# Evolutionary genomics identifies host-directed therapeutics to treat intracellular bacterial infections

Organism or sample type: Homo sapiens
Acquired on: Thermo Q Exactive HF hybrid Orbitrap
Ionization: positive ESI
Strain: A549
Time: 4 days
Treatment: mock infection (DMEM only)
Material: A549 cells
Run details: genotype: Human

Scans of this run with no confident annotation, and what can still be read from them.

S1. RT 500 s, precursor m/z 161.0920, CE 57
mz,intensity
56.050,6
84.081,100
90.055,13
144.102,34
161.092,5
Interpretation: Main product ions: 90.055 C3H8NO2+, 84.081 C5H10N+. [M+H]+ of C6H12N2O3; a weak lead is alanyl-L-alanine, CC(N)C(=O)NC(C)C(=O)O or something close to it. Class: Carboxylic acids and derivatives.
Possible structures for C6H12N2O3 [M+H]+ (probability): 0.48 alanyl-L-alanine, CC(N)C(=O)NC(C)C(=O)O | 0.52 something else

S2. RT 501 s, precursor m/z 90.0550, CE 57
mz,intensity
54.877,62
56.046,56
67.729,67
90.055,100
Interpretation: Tentative composition C3H8NO2+. This scan alone may not settle the call. Some main peaks are unassigned, so the spectrum may be mixed.

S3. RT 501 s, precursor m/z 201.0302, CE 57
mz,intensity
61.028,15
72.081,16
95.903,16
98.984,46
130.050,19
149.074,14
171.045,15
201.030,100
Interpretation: [M+Na]+ of C5H10N2O3S; probably Cys-gly, NC(CS)C(=O)NCC(=O)O or a near isomer. Class: Carboxylic acids and derivatives. Another ion of the same compound would help confirm this.

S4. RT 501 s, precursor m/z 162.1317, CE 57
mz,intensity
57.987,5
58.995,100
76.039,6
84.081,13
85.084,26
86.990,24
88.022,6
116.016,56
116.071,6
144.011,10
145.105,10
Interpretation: The ion is C7H17N2O2+. What was isolated is the M+1 isotope of that ion. The spectrum may be mixed.

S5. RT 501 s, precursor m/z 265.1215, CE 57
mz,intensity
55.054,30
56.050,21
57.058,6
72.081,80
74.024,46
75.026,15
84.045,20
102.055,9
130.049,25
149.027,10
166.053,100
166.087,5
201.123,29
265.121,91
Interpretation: Assigned ions: 166.053 C5H12NO3S+, 72.081 C4H10N+. [M+H]+ of C10H20N2O4S; a weak lead is CC(C)C(N)C(=O)NC(CC[S+](C)[O-])C(=O)O or something close to it.
Possible structures for C10H20N2O4S [M+H]+ (probability): 0.65 CC(C)C(N)C(=O)NC(CC[S+](C)[O-])C(=O)O | 0.35 something else

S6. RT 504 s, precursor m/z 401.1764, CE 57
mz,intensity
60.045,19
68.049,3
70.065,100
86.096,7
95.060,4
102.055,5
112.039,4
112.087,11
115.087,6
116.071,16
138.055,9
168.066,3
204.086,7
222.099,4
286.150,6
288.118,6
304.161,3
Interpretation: [M+NH4]+ of C14H25NO11; a weak lead is Gal.beta.1-4GlcNAc, CC(=O)NC1C(O)OC(CO)C(OC2OC(CO)C(O)C(O)C2O)C1O or something close to it. Class: Organooxygen compounds. Another ion of the same compound would help confirm this. The spectrum may be mixed.

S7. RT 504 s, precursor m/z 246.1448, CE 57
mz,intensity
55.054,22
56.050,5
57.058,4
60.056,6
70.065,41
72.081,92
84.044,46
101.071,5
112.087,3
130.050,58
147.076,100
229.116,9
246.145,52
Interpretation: Main product ions: 147.076 C5H11N2O3+, 72.081 C4H10N+. [M+H]+ of C10H19N3O4; a weak lead is H-Val-Gln-OH, CC(C)C(N)C(=O)NC(CCC(N)=O)C(=O)O or something close to it. Class: Carboxylic acids and derivatives.
Possible structures for C10H19N3O4 [M+H]+ (probability): 0.60 H-Val-Gln-OH, CC(C)C(N)C(=O)NC(CCC(N)=O)C(=O)O | 0.40 something else

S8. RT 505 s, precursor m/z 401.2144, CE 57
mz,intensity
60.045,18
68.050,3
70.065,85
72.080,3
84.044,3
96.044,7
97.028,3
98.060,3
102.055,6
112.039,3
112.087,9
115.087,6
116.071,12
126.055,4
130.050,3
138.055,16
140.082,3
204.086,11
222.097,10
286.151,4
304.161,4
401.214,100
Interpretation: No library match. Ranked ion formulas (unconfirmed): C16H29N6O6+ (score 0.45, explains 97%). Small ions: 138.055 C7H8NO2+, 116.071 C5H10NO2+, 115.087 C5H11N2O+, 112.087 C5H10N3+, 102.055 C4H8NO2+, 96.044 C5H6NO+, 70.065 C4H8N+, 60.045 C2H6NO+. The spectrum may be mixed.

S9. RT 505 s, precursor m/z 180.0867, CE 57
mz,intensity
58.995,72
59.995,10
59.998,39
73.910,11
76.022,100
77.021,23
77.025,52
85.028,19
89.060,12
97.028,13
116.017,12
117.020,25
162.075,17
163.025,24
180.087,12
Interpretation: The ion is C6H14NO5+. Another ion of the same compound would help confirm this. Some main peaks are unassigned, so the spectrum may be mixed. The spectrum may be mixed.

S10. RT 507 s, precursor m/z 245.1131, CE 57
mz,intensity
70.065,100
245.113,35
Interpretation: [M+H]+ of C10H16N2O5; probably Prolylglutamic acid, O=C(O)CCC(NC(=O)C1CCCN1)C(=O)O or a near isomer. Class: Carboxylic acids and derivatives.
Possible structures for C10H16N2O5 [M+H]+ (probability): 0.80 Prolylglutamic acid, O=C(O)CCC(NC(=O)C1CCCN1)C(=O)O | 0.20 something else

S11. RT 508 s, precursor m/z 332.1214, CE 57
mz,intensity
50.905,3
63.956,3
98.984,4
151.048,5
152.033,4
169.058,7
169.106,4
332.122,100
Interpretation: C14H19N3NaO5+; most likely C14H19N3O5 as [M+Na]+. No structure assigned. This scan alone may not settle the call.
Possible structures for C14H19N3O5 [M+Na]+ (probability): 0.06 tyrosylglutamine, NC(=O)CCC(NC(=O)C(N)Cc1ccc(O)cc1)C(=O)O | 0.04 Gln-Tyr, NC(=O)CCC(N)C(=O)NC(Cc1ccc(O)cc1)C(=O)O | 0.90 something else

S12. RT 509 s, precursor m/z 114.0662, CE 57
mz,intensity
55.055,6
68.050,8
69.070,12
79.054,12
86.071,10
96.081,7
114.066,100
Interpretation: The ion is C4H8N3O+. This scan alone may not settle the call.

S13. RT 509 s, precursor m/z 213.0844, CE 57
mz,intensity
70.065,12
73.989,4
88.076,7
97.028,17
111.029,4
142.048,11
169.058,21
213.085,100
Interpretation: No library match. No formula scored well. Small ions: 88.076 C4H10NO+, 70.065 C4H8N+.

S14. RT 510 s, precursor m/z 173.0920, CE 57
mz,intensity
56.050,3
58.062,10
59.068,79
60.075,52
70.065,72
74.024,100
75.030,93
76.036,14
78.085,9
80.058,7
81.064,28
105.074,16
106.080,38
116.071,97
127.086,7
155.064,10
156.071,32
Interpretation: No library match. No formula scored well. Small ions: 127.086 C6H11N2O+, 116.071 C5H10NO2+, 74.024 C2H4NO2+, 70.065 C4H8N+. The spectrum may be mixed.

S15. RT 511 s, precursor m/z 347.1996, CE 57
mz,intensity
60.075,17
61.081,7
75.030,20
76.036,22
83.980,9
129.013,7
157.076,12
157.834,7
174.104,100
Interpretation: The ion at 174.104 would be the monomer if this is a proton-bound dimer. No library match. Ranked ion formulas (unconfirmed): C16H31N2O4S+ (score 0.09, explains 36%). Small ions: 157.076 C10H9N2+.
